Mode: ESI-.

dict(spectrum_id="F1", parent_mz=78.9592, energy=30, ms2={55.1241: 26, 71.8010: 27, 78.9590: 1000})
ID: Ion formula O3P-; adduct and structure open. Possibly formed in the source. RT 5.1 min.

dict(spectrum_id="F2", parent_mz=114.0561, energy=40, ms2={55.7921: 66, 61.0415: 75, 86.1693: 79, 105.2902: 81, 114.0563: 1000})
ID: Ion formula C5H8NO2-; adduct and structure open. A better scan would help confirm this. RT 5.1 min.

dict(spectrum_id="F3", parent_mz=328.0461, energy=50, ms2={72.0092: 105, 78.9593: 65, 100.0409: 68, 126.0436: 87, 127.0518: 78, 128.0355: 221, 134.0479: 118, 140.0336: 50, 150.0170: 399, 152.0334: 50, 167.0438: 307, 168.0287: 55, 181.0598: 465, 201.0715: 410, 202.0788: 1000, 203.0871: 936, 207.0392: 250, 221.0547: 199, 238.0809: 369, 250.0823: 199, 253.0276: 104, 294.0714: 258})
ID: Tentative composition C10H11N5O6P-. Another ion of the same compound would help confirm this. Much of the strong signal is not assigned to this ion. The spectrum may be mixed. RT 5.1 min.

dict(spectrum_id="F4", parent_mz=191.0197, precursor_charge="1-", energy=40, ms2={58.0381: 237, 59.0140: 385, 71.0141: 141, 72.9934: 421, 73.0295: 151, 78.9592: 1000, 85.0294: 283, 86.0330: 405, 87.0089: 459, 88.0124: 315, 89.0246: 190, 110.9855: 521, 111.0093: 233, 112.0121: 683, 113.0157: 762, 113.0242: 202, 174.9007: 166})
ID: Likely formula C6H8O7 ([M-H]-, ion C6H7O7-). Much of the strong signal is not assigned to this ion. RT 5.1 min.

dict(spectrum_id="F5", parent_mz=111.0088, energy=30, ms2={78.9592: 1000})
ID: Tentative composition C5H3O3-. Possibly formed in the source. Much of the strong signal is not assigned to this ion. The spectrum may be mixed. RT 5.1 min.

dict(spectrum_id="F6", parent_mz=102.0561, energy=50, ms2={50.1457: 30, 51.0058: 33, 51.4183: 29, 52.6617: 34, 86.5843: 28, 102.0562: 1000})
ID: Ion formula C4H8NO2-; adduct and structure open. Possibly formed in the source. RT 5.1 min.

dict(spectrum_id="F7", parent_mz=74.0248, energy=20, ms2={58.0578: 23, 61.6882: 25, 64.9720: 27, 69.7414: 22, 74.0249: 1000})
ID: Tentative composition C2H4NO2-. Possibly formed in the source. The spectrum may be mixed. RT 5.2 min.

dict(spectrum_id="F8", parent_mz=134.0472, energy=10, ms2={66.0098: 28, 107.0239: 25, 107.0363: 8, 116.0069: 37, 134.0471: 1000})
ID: Ion formula C5H4N5-; adduct and structure open. RT 5.2 min.
Assigned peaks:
  134.0471: C5H4N5- (precursor)
  107.0363: C4H3N4- (HCN lost)

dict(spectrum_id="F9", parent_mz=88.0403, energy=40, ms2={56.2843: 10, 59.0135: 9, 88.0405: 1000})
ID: Tentative composition C3H6NO2-. Possibly formed in the source. RT 5.2 min.

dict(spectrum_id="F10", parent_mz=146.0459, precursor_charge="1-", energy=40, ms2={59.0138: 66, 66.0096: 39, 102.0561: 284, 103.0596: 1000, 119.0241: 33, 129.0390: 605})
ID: Ion formula C5H8NO4-; adduct and structure open. Much of the strong signal is not assigned to this ion. RT 5.2 min.

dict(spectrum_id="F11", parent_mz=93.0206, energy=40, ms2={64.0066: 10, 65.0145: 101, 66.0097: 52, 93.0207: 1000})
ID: Likely formula C3H2N4 ([M-H]-, ion C3HN4-). RT 5.2 min.

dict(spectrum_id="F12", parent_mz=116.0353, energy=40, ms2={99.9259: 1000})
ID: Tentative composition C4H6NO3-. The spectrum may be mixed. RT 5.2 min.

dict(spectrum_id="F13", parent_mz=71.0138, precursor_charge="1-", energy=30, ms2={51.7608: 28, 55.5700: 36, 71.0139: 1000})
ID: Tentative composition C3H3O2-. A better scan would help confirm this. RT 5.2 min.

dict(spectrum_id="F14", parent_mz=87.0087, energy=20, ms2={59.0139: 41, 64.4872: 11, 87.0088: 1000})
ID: Likely formula C3H4O3 ([M-H]-, ion C3H3O3-). A better scan would help confirm this. RT 5.2 min.
Candidates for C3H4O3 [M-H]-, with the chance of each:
  Glycidic acid, O=C(O)C1CO1 (23%)
  Pyruvic acid, CC(=O)C(=O)O (8%)
  not listed (69%)
Assigned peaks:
  87.0088: C3H3O3- (precursor)
  59.0139: C2H3O2- (CO lost)

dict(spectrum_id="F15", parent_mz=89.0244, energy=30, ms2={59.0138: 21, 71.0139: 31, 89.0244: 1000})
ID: Tentatively Glyceraldehyde, O=CC(O)CO or a related isomer (C3H6O3, [M-H]-). RT 5.2 min.
Candidates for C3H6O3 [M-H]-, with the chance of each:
  Lactic acid, CC(O)C(=O)O (30%)
  Glyceraldehyde, O=CC(O)CO (23%)
  not listed (47%)
Assigned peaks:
  89.0244: C3H5O3- (precursor)
  71.0139: C3H3O2- (H2O lost)
  59.0138: C2H3O2- (CH2O lost)

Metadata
Instrument: Thermo Orbitrap Exploris 120
Preparation in this study: Colon (25 mg) homogenised in cold 80% methanol, dried, reconstituted; HILIC ( Premier ZHILIC) on Orbitrap Exploris 120, negative ESI, m/z 70-1050, pooled QC runs.
Run type: pooled QC
Sample metadata: material: Colon; chromatography: HILIC; Premier ZHILIC column (2.1 × 100 mm, 1.7 μm)
Dataset: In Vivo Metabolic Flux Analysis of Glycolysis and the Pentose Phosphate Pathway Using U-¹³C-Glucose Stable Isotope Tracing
